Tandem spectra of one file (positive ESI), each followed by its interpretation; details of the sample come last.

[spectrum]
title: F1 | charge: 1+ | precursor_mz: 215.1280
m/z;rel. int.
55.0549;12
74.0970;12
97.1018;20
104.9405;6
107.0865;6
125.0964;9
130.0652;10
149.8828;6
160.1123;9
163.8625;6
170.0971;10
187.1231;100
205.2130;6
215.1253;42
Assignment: Ion formula probably C11H19O4+. The call may need more than this one scan. Some main peaks are unassigned, so the spectrum may be mixed. Retention time: 6 s.

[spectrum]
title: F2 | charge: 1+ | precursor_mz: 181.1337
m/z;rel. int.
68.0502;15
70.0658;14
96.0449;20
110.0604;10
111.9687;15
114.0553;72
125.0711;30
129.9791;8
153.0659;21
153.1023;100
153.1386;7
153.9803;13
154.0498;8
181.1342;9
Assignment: Ion C10H17N2O+, likely [M+H]+ of C10H16N2O; structure open. Estimated probability 0.79. Retention time: 31 s.
Peak assignments: 181.1342 = C10H17N2O+ (precursor) | 153.1386 = C9H17N2+ loss of CO | 153.1023 = C8H13N2O+ loss of C2H4 | 125.0711 = C6H9N2O+ loss of C4H8 | 110.0604 = C6H8NO+ loss of C4H9N | 96.0449 = C5H6NO+ loss of C5H11N | 70.0658 = C4H8N+ loss of C6H9NO | 68.0502 = C4H6N+ loss of C6H11NO

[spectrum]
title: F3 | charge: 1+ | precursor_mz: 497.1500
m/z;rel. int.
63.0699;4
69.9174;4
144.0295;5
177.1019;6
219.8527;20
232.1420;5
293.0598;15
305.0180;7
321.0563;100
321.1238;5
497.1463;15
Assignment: Ion formula probably C24H26ClN6O2S+. Estimated probability 0.60. Retention time: 44 s.
Peak assignments: 321.1238 = C14H18ClN6O+ loss of C10H8OS | 321.0563 = C15H9N6OS+ loss of C9H17ClO | 293.0598 = C16H10ClN4+ | 177.1019 = C10H13N2O+

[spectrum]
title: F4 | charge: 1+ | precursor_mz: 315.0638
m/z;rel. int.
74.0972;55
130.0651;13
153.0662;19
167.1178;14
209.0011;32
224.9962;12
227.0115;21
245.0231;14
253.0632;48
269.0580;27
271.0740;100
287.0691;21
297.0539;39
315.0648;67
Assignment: Losses from the precursor: H2O to 297.0539, CO to 287.0691, CO2 to 271.0740, CH2O2 to 269.0580. By mass alone: 153.0662 C7H9N2O2+, 130.0651 C9H8N+. Retention time: 62 s.

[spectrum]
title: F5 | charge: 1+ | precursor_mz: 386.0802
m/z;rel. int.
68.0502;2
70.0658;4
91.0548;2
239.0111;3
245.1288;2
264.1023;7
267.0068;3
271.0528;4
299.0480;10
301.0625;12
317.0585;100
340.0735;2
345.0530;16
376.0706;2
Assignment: Candidate ion formulas, none certain: C20H17ClNO5+ 0.10. Retention time: 106 s.

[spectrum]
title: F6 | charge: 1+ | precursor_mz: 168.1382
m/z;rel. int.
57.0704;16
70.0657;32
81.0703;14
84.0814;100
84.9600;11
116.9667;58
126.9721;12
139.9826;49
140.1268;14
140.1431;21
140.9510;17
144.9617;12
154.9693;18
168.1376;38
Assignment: Ion formula probably C10H18NO+. Another ion of the same compound would help confirm this. Estimated probability 0.88. Retention time: 122 s.
Peak assignments: 168.1376 = C10H18NO+ (precursor) | 140.1431 = C9H18N+ loss of CO | 84.0814 = C5H10N+ loss of C5H8O | 81.0703 = C6H9+ loss of C4H9NO | 70.0657 = C4H8N+ loss of C6H10O | 57.0704 = C4H9+ loss of C6H9NO

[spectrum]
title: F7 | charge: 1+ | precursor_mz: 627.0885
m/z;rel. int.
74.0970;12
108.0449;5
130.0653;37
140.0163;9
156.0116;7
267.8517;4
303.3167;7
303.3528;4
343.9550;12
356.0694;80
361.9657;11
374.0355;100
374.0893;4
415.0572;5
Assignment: By mass alone: 130.0653 C9H8N+, 108.0449 C6H6NO+, 74.0970 C4H12N+. Retention time: 125 s.

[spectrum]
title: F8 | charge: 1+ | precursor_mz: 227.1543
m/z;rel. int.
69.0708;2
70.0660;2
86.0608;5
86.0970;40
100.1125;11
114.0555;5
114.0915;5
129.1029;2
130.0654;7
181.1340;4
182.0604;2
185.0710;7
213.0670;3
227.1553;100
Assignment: Ion formula probably C15H19N2+. Estimated probability 0.78. Retention time: 138 s.
Peak assignments: 227.1553 = C15H19N2+ (precursor) | 130.0654 = C9H8N+ loss of C6H11N | 100.1125 = C6H14N+ loss of C9H5N | 86.0970 = C5H12N+ loss of C10H7N | 70.0660 = C4H8N+ loss of C11H11N | 69.0708 = C5H9+ loss of C10H10N2

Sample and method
Organism or sample type: Bacillus subtilis
Run details: treatment: sulfamethoxazole
Data set: ChemProp2-Xenobiotic Metabolism
